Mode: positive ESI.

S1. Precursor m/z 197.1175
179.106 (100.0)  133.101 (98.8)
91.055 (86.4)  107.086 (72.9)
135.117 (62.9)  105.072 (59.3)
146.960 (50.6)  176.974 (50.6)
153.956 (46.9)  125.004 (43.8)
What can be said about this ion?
Ion formula C11H17O3+; adduct and structure open. This scan alone may not settle the call. Observed at 369 s.

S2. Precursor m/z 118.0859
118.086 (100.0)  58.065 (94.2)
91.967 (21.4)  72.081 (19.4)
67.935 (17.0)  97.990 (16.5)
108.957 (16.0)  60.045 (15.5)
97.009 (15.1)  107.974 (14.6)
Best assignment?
Ion formula C5H12NO2+; adduct and structure open. Observed at 370 s.

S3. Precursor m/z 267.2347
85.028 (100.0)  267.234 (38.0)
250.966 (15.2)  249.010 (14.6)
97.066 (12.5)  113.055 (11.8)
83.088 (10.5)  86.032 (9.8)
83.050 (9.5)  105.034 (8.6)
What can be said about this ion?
No annotation. Observed at 370 s.

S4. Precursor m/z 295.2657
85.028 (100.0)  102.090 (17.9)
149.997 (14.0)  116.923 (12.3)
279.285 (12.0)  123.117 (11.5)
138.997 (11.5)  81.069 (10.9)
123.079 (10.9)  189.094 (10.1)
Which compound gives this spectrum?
Small ions: 85.028 C4H5O2+. Observed at 372 s.

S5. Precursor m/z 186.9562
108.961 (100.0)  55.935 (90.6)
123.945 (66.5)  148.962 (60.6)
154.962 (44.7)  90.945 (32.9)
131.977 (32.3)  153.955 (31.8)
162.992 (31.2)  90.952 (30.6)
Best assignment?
Likely inorganic or metal-containing ion. Observed at 373 s.

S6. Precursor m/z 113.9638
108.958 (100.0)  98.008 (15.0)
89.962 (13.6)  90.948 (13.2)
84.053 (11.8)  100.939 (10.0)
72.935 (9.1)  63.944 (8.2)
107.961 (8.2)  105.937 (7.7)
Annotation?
Likely inorganic or metal-containing ion. Observed at 373 s.

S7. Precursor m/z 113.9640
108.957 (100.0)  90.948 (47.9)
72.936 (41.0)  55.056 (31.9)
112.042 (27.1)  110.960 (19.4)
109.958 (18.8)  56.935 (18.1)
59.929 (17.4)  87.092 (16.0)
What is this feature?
Likely inorganic or metal-containing ion. Observed at 374 s.

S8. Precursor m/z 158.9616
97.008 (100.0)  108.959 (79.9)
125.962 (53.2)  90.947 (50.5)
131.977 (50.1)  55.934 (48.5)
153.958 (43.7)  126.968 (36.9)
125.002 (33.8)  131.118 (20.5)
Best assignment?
Likely inorganic or metal-containing ion. Observed at 379 s.

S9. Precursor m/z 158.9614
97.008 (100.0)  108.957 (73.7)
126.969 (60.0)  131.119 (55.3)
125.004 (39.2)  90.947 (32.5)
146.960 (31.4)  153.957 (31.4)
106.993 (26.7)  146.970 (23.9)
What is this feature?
Likely inorganic or metal-containing ion. This scan alone may not settle the call. Observed at 380 s.

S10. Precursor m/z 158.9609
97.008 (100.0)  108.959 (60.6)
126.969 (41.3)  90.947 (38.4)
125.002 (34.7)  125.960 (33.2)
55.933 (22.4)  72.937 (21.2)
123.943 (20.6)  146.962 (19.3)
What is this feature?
Likely inorganic or metal-containing ion. Observed at 381 s.

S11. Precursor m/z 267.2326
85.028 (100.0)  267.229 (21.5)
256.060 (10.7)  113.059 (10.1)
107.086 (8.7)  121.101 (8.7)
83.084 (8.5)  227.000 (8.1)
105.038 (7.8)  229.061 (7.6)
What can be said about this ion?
Ion formula probably C17H31O2+. This scan alone may not settle the call. Observed at 381 s.
Peak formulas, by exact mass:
  85.028 = C4H5O2+
  107.086 = C8H11+
  121.101 = C9H13+
  267.229 = C17H31O2+ precursor
Chance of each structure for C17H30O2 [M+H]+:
  Hydroprene, CCOC(=O)C=C(C)C=CCC(C)CCCC(C)C (0.38)
  2-dodecyl-2,3-dihydropyran-6-one, CCCCCCCCCCCCC1CC=CC(=O)O1 (0.04)
  something else (0.58)

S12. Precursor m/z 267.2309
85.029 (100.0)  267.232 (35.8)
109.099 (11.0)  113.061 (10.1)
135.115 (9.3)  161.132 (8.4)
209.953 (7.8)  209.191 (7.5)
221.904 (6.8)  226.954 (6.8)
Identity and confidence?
C17H31O2+; most likely C17H30O2 as [M+H]+. No structure assigned. Observed at 383 s.
Peak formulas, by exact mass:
  85.029 = C4H5O2+
  209.191 = C14H25O+ (loss of C3H6O)
  267.232 = C17H31O2+ precursor
Chance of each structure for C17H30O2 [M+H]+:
  Hydroprene, CCOC(=O)C=C(C)C=CCC(C)CCCC(C)C (0.49)
  ethyl 3,7,10,10-tetramethylundeca-2,4-dienoate, CCOC(=O)C=C(C)C=CCC(C)CCC(C)(C)C (0.04)
  something else (0.47)

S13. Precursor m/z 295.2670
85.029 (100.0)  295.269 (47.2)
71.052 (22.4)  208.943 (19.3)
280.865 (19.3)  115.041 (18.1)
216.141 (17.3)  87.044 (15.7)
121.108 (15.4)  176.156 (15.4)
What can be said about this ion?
Small ions: 87.044 C4H7O2+. Observed at 384 s.

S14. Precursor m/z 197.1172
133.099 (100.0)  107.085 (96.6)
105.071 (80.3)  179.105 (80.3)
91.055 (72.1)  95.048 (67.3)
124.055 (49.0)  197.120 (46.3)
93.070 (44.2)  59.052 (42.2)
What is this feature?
Ion formula C11H17O3+; adduct and structure open. Much of the strong signal is not assigned to this ion. Observed at 388 s.

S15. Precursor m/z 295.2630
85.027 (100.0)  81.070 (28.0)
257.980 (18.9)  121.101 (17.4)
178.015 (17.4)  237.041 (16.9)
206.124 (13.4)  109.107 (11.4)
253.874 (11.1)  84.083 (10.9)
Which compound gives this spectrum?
Ion formula probably C19H35O2+. Observed at 388 s.
Peak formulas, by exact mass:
  81.070 = C6H9+
  85.027 = C4H5O2+
  121.101 = C9H13+

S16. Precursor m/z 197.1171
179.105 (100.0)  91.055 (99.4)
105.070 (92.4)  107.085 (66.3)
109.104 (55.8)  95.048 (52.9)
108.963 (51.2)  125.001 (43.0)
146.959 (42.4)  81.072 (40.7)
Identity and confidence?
Ion formula C11H17O3+; adduct and structure open. Much of the strong signal is not assigned to this ion. Observed at 389 s.

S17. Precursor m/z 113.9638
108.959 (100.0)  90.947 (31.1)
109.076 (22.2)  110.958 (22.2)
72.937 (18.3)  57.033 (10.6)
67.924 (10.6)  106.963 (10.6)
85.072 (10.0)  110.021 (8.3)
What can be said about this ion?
Likely inorganic or metal-containing ion. Observed at 389 s.

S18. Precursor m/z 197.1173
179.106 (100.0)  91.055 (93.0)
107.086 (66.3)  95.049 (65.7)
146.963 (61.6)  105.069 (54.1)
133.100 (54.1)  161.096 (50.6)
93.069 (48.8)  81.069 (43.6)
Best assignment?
Precursor loses H2O to 179.106, 2 H2O to 161.096. Small ions: 107.086 C8H11+, 93.069 C7H9+, 91.055 C7H7+, 81.069 C6H9+. Commonly read as 91.055 (benzyl or tropylium), though other structures fit. Observed at 390 s.

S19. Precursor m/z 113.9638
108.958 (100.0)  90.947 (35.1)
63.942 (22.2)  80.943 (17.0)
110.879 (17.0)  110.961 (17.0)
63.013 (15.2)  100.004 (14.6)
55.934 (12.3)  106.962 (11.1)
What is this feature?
Likely inorganic or metal-containing ion. Observed at 390 s.

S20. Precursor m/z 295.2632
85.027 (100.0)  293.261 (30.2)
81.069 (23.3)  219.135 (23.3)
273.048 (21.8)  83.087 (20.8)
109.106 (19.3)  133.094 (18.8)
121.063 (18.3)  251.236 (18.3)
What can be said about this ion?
Ion formula probably C19H35O2+. Much of the strong signal is not assigned to this ion. Observed at 390 s.

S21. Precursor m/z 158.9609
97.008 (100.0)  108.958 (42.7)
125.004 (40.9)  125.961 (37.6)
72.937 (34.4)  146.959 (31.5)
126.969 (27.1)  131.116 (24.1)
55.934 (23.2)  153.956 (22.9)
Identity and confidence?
Likely inorganic or metal-containing ion. Observed at 391 s.

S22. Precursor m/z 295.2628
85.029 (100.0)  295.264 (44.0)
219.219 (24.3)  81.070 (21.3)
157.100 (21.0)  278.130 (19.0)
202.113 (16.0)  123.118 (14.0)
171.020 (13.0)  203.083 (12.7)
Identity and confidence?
Ion formula probably C19H35O2+. Observed at 391 s.

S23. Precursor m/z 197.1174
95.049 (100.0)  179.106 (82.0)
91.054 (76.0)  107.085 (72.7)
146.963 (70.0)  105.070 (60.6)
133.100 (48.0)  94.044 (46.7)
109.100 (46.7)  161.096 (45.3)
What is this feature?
Precursor loses 2 H2O to 161.096. Candidate ion formulas, none certain: C11H17O3+ (46% of fragment height). Top candidate: [M+H]+ of C11H16O3. Assuming C11H17O3+: fragment formulas: 179.106 C11H15O2+, 161.096 C11H13O+, 133.100 C10H13+, 109.100 C8H13+, 107.085 C8H11+, 105.070 C8H9+, 95.049 C6H7O+, 91.054 C7H7+. Observed at 392 s.

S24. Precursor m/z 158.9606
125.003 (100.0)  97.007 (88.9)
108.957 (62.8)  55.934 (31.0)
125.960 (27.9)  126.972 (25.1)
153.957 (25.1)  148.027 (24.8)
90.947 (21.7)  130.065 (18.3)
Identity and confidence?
Likely inorganic or metal-containing ion. Observed at 392 s.

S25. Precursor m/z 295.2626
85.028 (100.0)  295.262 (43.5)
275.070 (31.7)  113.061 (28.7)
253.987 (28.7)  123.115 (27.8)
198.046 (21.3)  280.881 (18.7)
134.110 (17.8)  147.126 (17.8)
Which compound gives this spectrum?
Ion formula probably C19H35O2+. Much of the strong signal is not assigned to this ion. Observed at 392 s.

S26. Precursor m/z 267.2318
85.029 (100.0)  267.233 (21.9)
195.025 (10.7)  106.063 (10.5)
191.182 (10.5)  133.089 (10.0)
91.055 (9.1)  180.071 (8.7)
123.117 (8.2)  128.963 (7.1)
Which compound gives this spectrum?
Ion formula probably C17H31O2+. Observed at 393 s.
Peak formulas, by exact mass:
  85.029 = C4H5O2+
  91.055 = C7H7+
  123.117 = C9H15+
  267.233 = C17H31O2+ precursor
Chance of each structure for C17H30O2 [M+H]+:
  Hydroprene, CCOC(=O)C=C(C)C=CCC(C)CCCC(C)C (0.46)
  12-hydroxy-4,8,12-trimethyltetradeca-3,5-dien-2-one, CCC(C)(O)CCCC(C)CC=CC(C)=CC(C)=O (0.05)
  something else (0.49)

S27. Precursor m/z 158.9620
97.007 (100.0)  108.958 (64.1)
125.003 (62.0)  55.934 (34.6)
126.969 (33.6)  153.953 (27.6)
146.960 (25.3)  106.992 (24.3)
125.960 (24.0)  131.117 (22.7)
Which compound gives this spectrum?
Likely inorganic or metal-containing ion. Observed at 394 s.

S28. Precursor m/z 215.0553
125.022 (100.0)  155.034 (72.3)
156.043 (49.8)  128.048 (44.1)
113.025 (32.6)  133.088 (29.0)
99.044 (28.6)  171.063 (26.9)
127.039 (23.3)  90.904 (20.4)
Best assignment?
Ion formula C9H11O6+; adduct and structure open. This scan alone may not settle the call. Much of the strong signal is not assigned to this ion. Observed at 394 s.

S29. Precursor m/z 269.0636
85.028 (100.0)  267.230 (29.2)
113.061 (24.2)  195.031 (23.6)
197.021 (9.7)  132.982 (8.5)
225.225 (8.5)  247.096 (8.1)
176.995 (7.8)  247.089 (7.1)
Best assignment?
Small ions: 85.028 C4H5O2+. Observed at 395 s.

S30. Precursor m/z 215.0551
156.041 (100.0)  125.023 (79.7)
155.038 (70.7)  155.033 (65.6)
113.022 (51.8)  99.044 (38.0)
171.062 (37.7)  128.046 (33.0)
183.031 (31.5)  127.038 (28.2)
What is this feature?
Ion formula probably C9H11O6+. This scan alone may not settle the call. Observed at 396 s.

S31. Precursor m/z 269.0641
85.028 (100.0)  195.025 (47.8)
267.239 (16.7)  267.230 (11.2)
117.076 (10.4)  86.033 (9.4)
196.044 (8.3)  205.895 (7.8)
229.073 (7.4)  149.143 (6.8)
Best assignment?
Small ions: 85.028 C4H5O2+. Observed at 396 s.

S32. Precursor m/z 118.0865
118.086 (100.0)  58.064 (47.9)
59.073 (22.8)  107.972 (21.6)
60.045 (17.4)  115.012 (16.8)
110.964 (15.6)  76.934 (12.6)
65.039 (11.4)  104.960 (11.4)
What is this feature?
Ion formula probably C5H12NO2+. Observed at 398 s.

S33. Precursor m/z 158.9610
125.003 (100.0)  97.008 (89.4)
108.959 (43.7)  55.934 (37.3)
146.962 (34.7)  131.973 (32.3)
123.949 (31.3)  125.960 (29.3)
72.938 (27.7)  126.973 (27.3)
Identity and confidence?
Likely inorganic or metal-containing ion. Observed at 403 s.

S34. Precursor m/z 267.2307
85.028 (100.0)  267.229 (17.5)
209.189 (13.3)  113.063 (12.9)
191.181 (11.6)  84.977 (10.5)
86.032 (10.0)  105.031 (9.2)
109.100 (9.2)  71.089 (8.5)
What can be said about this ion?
Ion formula probably C17H31O2+. Observed at 403 s.
Peak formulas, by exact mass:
  85.028 = C4H5O2+
  267.229 = C17H31O2+ precursor
Chance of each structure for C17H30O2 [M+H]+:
  Hydroprene, CCOC(=O)C=C(C)C=CCC(C)CCCC(C)C (0.24)
  something else (0.76)

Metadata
Organism or sample type: Dictyotales
Mass spectrometer: UHPLC-ESI-MS qTof
Preparation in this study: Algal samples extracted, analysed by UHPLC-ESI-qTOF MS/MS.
Dataset: Dictyotales metabolomes and phylogeny project
